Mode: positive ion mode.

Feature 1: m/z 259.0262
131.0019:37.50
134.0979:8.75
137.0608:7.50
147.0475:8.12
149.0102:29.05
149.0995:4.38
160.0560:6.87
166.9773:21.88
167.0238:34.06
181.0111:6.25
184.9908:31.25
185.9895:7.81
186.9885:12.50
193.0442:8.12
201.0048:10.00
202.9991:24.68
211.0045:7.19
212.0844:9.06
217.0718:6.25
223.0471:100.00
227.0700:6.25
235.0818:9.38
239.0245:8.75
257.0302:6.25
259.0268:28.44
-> Likely metal adduct ion. Estimated probability 0.63. Retention time: 387 s.

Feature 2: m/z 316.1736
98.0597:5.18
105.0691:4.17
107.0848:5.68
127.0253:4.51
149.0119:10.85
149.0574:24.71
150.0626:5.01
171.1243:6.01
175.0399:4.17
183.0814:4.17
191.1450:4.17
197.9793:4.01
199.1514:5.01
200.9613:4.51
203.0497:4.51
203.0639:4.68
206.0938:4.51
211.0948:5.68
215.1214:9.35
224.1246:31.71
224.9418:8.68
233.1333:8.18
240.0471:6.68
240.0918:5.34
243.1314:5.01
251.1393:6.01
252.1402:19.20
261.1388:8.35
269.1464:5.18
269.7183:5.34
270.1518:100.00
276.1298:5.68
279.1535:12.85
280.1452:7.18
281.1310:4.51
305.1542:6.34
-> Ion formula probably C15H26NO6+. The call may need more than this one scan. Much of the strong signal is not assigned to this ion. Retention time: 393 s.

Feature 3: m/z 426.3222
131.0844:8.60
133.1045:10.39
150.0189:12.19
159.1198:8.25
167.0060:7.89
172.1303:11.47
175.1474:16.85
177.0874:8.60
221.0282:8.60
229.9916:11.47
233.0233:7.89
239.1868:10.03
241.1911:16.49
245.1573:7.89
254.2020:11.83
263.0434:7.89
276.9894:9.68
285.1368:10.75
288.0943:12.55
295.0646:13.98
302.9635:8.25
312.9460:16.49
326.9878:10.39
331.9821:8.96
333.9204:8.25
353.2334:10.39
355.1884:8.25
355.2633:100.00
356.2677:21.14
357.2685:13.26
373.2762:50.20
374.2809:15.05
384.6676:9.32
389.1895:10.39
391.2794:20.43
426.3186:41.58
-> Tentatively cholic acid, CC(CCC(=O)O)C1CCC2C3C(O)CC4CC(O)CCC4(C)C3CC(O)C12C or a related isomer (C24H40O5, [M+NH4]+). Retention time: 395 s.

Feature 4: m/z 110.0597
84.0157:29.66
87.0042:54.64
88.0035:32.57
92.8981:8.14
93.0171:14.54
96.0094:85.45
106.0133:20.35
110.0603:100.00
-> Ion formula probably C6H8NO+. Much of the strong signal is not assigned to this ion. Retention time: 402 s.

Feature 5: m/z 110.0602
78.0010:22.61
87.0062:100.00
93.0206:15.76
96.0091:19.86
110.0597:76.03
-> Ion formula probably C6H8NO+. This scan alone may not settle the call. Much of the strong signal is not assigned to this ion. Retention time: 406 s.

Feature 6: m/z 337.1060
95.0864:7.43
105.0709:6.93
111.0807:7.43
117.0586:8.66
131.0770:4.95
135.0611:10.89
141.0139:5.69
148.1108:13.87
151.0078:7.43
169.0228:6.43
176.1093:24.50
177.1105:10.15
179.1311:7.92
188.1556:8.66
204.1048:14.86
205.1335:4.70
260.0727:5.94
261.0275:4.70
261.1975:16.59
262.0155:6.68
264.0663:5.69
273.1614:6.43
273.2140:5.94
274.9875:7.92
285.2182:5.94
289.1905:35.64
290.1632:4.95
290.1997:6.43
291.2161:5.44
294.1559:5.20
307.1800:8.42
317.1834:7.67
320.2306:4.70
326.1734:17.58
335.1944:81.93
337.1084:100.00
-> Small ions: 105.0709 C8H9+, 95.0864 C7H11+. Retention time: 410 s.

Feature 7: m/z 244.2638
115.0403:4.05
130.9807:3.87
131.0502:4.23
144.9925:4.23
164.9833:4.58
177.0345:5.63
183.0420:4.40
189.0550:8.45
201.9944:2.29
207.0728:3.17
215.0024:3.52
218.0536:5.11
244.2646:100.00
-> Ion formula probably C15H34NO+. This scan alone may not settle the call. Retention time: 411 s.

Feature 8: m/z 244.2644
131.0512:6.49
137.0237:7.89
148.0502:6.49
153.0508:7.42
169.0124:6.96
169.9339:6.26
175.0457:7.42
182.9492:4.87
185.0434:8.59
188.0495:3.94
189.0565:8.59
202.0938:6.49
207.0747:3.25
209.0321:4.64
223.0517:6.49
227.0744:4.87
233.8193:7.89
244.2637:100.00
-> Ion formula probably C15H34NO+. This scan alone may not settle the call. Retention time: 412 s.

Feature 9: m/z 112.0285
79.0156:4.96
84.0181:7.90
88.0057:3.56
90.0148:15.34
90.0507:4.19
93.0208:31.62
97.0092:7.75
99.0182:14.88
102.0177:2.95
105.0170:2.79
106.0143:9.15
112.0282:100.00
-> No annotation. Retention time: 417 s.

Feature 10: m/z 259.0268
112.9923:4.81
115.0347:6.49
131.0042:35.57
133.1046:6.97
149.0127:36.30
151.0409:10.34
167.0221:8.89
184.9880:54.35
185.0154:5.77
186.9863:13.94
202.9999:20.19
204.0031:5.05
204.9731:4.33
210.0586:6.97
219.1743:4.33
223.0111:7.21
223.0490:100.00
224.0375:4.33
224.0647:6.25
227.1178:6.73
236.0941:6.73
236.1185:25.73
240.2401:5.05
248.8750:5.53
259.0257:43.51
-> Reads as iron adduct ion (FeC9H15O5+). This scan alone may not settle the call. Estimated probability 0.71. Retention time: 418 s.

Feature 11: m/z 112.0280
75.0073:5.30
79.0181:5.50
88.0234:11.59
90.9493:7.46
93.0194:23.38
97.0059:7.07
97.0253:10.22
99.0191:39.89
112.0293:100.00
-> No confident match or formula. Retention time: 418 s.

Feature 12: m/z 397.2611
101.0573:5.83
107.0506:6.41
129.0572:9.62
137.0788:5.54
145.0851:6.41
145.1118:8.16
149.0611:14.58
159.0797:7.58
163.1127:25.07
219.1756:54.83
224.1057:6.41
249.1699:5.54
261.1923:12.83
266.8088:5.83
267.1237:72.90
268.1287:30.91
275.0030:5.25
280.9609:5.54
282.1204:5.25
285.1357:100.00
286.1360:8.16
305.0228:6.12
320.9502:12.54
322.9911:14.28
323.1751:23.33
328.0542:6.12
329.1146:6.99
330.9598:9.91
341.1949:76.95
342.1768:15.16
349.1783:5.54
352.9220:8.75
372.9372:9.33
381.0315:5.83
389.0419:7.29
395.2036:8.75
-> Likely CC(C)(C)c1cc(CCC(=O)OCC(CO)(CO)CO)cc(C(C)(C)C)c1O (C22H36O6, [M+H]+). This scan alone may not settle the call. Estimated probability 0.72. Retention time: 420 s.
Peak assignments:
341.1949 = C18H29O6+ (*c1cc(CCC(=O)OCC(CO)(CO)CO)cc(C(C)(C)C)c1O)
285.1357 = C14H21O6+ loss of C8H16
267.1237 = C14H19O5+ loss of C8H18O
249.1699 = C12H25O5+ loss of C10H12O
219.1756 = C15H23O+ (*Cc1cc(C(C)(C)C)c(O)c(C(C)(C)C)c1)
163.1127 = C11H15O+
159.0797 = C11H11O+
149.0611 = C9H9O2+
145.0851 = C7H13O3+
107.0506 = C7H7O+ hydroxybenzyl
Candidates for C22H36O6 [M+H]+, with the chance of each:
0.72 CC(C)(C)c1cc(CCC(=O)OCC(CO)(CO)CO)cc(C(C)(C)C)c1O
0.28 something else

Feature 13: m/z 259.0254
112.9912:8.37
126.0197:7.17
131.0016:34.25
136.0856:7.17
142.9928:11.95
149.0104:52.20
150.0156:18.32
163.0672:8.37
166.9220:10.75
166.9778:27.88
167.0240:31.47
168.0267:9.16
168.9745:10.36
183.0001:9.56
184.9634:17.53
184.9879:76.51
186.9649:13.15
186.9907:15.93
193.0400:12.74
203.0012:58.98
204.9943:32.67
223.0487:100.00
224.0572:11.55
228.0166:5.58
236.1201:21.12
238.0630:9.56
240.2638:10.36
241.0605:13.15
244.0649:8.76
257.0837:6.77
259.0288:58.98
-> Precursor loses HCl to 223.0487, 3 H2O to 204.9943. Small ions: 126.0197 C5H4NO3+. Retention time: 420 s.

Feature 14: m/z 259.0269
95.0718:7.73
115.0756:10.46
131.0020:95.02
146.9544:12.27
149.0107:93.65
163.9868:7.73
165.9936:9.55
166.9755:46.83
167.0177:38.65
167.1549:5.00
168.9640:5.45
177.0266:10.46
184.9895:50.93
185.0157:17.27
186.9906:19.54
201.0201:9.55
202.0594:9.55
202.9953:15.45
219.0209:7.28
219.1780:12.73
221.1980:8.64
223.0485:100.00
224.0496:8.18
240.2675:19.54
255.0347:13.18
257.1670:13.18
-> Likely metal adduct ion. Estimated probability 0.63. Retention time: 421 s.

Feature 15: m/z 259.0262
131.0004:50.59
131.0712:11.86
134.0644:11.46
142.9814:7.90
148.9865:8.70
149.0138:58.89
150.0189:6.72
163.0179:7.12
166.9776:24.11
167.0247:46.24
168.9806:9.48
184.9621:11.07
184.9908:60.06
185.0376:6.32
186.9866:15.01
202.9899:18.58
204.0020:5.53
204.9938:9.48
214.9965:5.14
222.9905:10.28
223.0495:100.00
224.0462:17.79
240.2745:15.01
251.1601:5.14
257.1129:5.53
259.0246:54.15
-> Likely metal adduct ion. Estimated probability 0.63. Retention time: 422 s.

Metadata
Species: Mus musculus
Mass spectrometer: maXis
Preparation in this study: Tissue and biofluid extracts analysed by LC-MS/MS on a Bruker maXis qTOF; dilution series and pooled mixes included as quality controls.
Treatment: saline, Streptococcus
Material: liver
Project: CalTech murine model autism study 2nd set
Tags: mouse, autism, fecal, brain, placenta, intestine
